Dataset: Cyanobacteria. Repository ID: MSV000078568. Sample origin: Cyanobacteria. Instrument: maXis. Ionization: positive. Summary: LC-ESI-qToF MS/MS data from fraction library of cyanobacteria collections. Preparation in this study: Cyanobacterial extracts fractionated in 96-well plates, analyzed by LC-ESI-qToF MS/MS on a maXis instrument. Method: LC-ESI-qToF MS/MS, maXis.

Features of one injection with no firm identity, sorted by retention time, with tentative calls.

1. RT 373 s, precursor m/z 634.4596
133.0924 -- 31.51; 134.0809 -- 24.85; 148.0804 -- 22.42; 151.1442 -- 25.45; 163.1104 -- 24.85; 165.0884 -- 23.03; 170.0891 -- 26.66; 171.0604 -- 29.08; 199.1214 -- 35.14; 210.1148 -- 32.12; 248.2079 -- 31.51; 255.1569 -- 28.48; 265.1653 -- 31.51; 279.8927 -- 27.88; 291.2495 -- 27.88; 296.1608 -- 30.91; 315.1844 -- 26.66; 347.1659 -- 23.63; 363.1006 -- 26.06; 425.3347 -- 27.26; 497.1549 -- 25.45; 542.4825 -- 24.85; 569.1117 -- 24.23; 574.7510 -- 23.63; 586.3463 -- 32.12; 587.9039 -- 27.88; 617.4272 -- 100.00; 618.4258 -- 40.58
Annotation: Ion formula probably C33H64NO10+. A better scan would help confirm this.

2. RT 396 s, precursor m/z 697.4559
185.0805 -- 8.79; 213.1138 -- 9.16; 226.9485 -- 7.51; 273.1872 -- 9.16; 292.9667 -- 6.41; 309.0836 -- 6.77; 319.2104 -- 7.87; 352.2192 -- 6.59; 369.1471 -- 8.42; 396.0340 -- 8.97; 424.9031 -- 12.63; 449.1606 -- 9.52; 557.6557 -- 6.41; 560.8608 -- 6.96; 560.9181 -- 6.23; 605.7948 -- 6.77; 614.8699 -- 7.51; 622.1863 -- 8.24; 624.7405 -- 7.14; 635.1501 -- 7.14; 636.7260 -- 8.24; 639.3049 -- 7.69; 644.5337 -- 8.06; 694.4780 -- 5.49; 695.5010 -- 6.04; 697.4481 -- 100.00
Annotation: Ion formula probably C40H64NaO8+. What was isolated is the M+2 isotope of that ion.

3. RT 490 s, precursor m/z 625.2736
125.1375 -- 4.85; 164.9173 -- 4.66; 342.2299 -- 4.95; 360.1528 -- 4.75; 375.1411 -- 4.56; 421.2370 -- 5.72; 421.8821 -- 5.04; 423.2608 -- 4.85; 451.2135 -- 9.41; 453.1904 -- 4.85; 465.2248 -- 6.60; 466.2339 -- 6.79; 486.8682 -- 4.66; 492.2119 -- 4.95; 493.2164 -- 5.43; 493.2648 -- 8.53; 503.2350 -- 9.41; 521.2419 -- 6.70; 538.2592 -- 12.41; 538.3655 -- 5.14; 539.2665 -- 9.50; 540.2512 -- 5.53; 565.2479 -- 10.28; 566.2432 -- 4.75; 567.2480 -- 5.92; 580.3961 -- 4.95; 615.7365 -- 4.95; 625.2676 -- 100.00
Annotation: Ion formula probably C35H37N4O7+. A better scan would help confirm this.
Peaks: 503.2350 C33H31N2O3+; 539.2665 C32H35N4O4+ (C3H2O3 lost); 540.2512 C32H34N3O5+ (C3H3NO2 lost); 565.2479 C33H33N4O5+ (C2H4O2 lost); 567.2480 C34H35N2O6+ (CH2N2O lost); 625.2676 C35H37N4O7+ precursor

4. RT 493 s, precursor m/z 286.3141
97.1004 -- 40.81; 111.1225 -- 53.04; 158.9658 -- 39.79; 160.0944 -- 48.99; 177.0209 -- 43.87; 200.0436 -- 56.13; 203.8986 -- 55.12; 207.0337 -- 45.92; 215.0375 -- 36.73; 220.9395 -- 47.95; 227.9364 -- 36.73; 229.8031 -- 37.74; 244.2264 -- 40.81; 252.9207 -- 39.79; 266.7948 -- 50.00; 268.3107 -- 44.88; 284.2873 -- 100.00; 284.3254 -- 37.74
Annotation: Ion formula probably C18H40NO+. A better scan would help confirm this.

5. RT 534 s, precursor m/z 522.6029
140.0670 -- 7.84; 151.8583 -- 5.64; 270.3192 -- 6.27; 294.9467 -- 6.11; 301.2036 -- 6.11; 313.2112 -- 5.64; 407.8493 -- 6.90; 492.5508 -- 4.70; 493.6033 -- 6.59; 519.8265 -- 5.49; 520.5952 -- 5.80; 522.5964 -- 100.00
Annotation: Ion formula probably C36H76N+. A better scan would help confirm this.

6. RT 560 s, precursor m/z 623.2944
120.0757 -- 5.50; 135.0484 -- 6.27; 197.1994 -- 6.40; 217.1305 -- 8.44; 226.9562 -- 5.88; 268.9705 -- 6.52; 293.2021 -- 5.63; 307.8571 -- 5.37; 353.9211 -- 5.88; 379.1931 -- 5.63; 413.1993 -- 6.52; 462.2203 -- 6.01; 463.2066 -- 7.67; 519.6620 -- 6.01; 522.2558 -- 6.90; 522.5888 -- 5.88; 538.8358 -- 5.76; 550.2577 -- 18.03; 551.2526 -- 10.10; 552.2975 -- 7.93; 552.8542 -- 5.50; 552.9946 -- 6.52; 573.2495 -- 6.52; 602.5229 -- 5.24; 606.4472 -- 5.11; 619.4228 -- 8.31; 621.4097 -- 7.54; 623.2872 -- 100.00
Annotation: Ion formula probably C36H39N4O6+. A better scan would help confirm this.

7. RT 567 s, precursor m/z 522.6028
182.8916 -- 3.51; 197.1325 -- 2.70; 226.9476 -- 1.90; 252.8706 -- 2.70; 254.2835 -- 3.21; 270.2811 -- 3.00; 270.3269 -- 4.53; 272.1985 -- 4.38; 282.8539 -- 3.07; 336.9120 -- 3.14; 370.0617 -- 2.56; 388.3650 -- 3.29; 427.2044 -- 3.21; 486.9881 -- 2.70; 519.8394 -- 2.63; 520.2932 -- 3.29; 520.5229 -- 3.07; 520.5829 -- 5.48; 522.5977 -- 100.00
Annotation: Ion formula probably C36H76N+. A better scan would help confirm this.

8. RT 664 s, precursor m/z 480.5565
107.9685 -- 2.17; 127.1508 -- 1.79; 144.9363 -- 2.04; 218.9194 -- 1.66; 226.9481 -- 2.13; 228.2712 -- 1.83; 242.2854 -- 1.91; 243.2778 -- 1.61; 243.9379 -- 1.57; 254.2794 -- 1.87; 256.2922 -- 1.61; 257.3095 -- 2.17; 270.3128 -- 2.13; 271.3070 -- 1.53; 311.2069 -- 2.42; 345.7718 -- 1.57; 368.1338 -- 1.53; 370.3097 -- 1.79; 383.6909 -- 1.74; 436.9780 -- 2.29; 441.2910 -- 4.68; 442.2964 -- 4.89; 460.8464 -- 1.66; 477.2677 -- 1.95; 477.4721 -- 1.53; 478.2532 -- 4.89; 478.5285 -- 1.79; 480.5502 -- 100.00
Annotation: Ion formula probably C33H70N+. A better scan would help confirm this.
